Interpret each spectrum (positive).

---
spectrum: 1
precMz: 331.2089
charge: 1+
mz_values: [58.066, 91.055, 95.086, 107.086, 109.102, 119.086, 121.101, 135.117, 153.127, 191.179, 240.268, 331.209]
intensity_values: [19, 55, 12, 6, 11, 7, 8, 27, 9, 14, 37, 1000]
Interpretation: Best ion formula, uncertain: C13H27N6O4+. The call may need more than this one scan. (p = 0.70). Observed at 721 s.
Annotated peaks: 58.066: C3H8N+; 91.055: C7H7+; 95.086: C7H11+; 107.086: C8H11+; 109.102: C8H13+; 119.086: C9H11+; 121.101: C9H13+; 331.209: C13H27N6O4+ precursor

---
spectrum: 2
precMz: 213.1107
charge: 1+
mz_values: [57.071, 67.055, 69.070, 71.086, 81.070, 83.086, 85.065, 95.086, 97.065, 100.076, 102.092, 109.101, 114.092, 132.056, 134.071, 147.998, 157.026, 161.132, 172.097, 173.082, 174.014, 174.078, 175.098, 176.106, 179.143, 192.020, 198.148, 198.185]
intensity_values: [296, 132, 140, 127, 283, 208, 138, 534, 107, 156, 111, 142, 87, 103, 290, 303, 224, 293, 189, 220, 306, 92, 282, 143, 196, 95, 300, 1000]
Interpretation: Best ion formula, uncertain: C11H17O4+. The call may need more than this one scan. Some main peaks are unassigned, so the spectrum may be mixed. Observed at 723 s.

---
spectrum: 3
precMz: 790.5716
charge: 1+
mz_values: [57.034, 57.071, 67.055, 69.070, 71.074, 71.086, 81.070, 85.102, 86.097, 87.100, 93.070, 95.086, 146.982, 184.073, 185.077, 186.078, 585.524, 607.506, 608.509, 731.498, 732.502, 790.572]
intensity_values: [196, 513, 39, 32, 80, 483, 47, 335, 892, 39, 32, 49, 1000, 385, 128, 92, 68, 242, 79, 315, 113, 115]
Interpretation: Tentatively the lipid PC O-36:4 (C44H82NO7P, [M+Na]+). (p = 0.55). Observed at 723 s.
Annotated peaks: 57.034: C3H5O+; 57.071: C4H9+; 71.086: C5H11+; 81.070: C6H9+; 85.102: C6H13+; 86.097: C5H12N+; 95.086: C7H11+; 146.982: C2H5NaO4P+; 731.498: C41H73NaO7P+; 790.572: C44H82NNaO7P+ precursor

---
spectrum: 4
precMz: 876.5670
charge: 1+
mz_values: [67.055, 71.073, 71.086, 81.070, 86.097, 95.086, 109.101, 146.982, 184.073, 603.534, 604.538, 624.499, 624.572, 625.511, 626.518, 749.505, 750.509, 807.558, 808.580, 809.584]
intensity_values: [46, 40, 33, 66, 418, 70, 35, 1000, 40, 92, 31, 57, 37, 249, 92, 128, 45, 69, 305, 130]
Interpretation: Fragments with one fitting formula: 95.086 C7H11+, 86.097 C5H12N+, 81.070 C6H9+. No formula scored well. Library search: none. Observed at 724 s.

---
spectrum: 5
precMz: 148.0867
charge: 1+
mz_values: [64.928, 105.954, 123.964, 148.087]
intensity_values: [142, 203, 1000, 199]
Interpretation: Composition C8H10N3+; not identified further. May be an in-source fragment. Some main peaks are unassigned, so the spectrum may be mixed. Observed at 725 s.

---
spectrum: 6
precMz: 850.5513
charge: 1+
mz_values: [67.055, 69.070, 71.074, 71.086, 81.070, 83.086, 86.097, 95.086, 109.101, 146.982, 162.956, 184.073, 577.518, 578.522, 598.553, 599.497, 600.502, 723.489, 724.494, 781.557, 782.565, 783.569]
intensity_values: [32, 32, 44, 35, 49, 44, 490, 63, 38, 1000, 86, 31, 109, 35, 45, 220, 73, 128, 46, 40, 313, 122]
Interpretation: Fragments with one fitting formula: 95.086 C7H11+, 86.097 C5H12N+. No formula scored well. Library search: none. Observed at 726 s.

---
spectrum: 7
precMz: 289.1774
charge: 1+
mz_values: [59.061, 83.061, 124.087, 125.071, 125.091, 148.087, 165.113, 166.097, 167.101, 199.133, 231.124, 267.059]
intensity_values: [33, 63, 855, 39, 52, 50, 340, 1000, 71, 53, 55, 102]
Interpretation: Fragments with one fitting formula: 83.061 C4H7N2+. Tentative formulas, best first: C14H21N6O+ (score 0.16, explains 74%). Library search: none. Observed at 726 s.

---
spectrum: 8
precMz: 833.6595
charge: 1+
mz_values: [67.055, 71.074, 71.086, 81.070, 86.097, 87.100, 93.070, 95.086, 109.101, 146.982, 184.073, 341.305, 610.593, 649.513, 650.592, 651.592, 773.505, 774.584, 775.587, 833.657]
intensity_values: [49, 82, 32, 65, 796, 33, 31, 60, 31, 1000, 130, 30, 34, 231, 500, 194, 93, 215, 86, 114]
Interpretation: Mass differences fit C3H9N to 774.584. Fragments with one fitting formula: 95.086 C7H11+, 86.097 C5H12N+, 81.070 C6H9+. No formula scored well. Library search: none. Observed at 726 s.

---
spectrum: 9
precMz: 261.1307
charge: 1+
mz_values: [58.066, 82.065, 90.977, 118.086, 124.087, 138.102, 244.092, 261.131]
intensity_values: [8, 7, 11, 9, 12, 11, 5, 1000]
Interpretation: Best ion formula, uncertain: C10H22NaO6+. This ion alone may not settle the call. Observed at 727 s.

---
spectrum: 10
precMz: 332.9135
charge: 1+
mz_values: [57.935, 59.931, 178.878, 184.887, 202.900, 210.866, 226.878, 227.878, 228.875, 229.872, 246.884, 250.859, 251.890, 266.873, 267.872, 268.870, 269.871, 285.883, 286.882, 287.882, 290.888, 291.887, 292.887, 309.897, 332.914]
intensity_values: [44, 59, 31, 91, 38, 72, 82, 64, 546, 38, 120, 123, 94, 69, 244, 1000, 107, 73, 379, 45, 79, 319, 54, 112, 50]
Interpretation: Likely inorganic or metal-containing ion. (p = 0.80). Observed at 729 s.

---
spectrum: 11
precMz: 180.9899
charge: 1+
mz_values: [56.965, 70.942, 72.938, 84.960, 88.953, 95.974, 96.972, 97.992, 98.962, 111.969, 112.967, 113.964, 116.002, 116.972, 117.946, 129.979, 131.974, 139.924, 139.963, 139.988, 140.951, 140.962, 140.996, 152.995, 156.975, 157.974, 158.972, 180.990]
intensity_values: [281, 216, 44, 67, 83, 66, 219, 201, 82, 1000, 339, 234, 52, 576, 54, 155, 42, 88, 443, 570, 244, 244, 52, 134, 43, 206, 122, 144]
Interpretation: Likely inorganic or metal-containing ion. (p = 0.80). Observed at 733 s.

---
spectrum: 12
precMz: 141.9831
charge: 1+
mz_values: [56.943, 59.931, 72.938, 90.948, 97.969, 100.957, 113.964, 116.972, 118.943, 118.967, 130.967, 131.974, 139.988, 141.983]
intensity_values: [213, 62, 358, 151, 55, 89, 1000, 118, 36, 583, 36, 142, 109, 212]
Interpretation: Likely inorganic or metal-containing ion. (p = 0.80). Observed at 733 s.

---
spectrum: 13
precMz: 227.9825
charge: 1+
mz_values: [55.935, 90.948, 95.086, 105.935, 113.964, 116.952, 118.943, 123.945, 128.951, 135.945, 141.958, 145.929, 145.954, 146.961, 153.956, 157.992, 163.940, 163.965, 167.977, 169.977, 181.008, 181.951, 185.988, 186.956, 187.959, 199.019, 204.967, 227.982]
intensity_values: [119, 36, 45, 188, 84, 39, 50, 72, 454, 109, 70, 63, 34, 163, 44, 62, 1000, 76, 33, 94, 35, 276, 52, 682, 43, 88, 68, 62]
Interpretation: Likely inorganic or metal-containing ion. (p = 0.80). Observed at 740 s.

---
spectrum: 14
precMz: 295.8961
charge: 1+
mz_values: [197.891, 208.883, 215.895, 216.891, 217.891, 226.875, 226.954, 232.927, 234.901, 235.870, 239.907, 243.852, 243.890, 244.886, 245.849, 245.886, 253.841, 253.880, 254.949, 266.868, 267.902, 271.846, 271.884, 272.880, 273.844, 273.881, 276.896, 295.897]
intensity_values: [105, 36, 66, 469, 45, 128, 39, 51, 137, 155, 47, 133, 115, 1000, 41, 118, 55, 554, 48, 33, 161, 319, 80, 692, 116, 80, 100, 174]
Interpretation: Likely inorganic or metal-containing ion. (p = 0.80). Observed at 748 s.

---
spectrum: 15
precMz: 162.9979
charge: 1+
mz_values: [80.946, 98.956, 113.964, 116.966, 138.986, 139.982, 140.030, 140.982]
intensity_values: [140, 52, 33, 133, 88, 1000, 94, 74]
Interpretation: Likely inorganic or metal-containing ion. (p = 0.80). Observed at 748 s.

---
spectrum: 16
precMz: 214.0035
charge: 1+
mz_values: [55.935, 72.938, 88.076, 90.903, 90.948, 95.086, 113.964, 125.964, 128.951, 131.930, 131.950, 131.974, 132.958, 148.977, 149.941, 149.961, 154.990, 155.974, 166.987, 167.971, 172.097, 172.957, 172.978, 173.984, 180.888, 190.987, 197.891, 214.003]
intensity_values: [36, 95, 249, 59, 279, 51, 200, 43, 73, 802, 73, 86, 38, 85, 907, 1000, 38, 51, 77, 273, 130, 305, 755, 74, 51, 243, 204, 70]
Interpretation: No formula scored well. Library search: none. Observed at 749 s.

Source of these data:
Instrument: Q Exactive
Method: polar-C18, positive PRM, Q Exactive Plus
Run type: blank
Project: Massive UTEP BB Pos PRM 04192019
MassIVE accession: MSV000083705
